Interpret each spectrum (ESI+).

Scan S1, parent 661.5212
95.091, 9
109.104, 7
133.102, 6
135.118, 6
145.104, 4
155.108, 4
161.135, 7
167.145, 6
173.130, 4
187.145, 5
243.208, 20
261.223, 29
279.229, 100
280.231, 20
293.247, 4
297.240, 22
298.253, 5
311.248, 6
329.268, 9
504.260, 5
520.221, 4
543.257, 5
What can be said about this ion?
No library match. Formula: undetermined. Fragments with one fitting formula: 167.145 C11H19O+, 133.102 C10H13+. Eluted at 6.7 min.

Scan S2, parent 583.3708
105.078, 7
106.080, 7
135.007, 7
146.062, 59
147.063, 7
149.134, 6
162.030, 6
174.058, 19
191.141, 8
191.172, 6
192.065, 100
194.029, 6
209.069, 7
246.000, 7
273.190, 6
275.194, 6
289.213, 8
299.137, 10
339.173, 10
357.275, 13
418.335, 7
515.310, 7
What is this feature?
Tentative composition C34H51N2O6+. Another ion of the same compound would help confirm this. Eluted at 7.1 min.

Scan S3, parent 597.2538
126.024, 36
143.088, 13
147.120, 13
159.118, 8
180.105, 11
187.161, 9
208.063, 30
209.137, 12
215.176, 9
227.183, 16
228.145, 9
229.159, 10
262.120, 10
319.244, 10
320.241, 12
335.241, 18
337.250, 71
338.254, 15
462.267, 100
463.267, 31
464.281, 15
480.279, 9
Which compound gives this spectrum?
Ion C26H46NO10S2+, likely [M+H]+ of C26H45NO10S2; structure open. The selected precursor is its M+1 isotope peak. Eluted at 5.3 min.

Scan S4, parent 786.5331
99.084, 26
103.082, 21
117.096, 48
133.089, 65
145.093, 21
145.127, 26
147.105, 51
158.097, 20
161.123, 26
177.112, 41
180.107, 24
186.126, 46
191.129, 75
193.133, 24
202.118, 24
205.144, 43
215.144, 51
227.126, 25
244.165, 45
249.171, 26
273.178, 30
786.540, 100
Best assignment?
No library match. Formula: undetermined. Fragments with one fitting formula: 158.097 C11H12N+. Eluted at 9.8 min.

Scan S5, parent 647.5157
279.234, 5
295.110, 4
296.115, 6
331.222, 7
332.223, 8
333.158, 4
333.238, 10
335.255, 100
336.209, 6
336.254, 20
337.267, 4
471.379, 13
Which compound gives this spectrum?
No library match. Ranked ion formulas (unconfirmed): C35H71N2O8+ 0.29. Eluted at 7.9 min.

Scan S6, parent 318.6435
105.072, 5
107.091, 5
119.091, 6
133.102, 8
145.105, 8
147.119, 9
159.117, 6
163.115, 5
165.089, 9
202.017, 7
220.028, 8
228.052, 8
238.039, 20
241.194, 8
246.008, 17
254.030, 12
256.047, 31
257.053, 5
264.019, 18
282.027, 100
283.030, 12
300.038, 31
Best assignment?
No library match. Formula: undetermined. Eluted at 6.0 min.

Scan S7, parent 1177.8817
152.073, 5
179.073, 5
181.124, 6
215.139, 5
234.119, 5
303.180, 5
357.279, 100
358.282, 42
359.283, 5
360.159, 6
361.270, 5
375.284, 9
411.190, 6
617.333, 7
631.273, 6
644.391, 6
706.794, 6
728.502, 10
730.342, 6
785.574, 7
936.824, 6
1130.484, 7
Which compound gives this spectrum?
Tentative composition C71H122N2O9P+. Eluted at 5.6 min.

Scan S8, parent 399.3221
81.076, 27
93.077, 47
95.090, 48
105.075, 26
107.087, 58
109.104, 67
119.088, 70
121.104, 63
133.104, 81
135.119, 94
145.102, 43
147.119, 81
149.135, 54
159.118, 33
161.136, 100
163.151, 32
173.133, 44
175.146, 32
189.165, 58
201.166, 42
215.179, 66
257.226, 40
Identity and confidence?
The ion is C27H43O2+. This scan alone may not settle the call. Some main peaks are unassigned, so the spectrum may be mixed. Eluted at 7.1 min.

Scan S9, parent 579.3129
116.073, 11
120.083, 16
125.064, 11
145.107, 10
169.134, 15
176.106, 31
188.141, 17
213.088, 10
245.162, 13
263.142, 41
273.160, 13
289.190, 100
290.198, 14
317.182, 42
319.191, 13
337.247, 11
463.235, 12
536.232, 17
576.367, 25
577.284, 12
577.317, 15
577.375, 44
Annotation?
Ion C32H43N4O6+, likely [M+H]+ of C32H42N4O6; structure open. This scan alone may not settle the call. Eluted at 5.4 min.

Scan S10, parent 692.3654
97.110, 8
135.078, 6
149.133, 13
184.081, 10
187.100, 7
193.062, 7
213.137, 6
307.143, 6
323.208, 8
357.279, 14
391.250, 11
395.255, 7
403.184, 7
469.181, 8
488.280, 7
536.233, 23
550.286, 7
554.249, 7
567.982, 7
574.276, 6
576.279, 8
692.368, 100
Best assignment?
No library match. Formula: undetermined. Fragments with one fitting formula: 149.133 C11H17+. Eluted at 6.5 min.

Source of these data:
Species: Mus musculus
Mass spectrometer: maXis 4G
Study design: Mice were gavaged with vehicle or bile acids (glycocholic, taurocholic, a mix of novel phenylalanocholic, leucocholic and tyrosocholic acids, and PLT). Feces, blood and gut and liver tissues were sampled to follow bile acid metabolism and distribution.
Sample: time: time point 1; treatment: taurocholic acid gavage; material: feces; extract: methanol-water (7:3)
Study: Bile acids gavage experiment
Tags: bile acids, mice
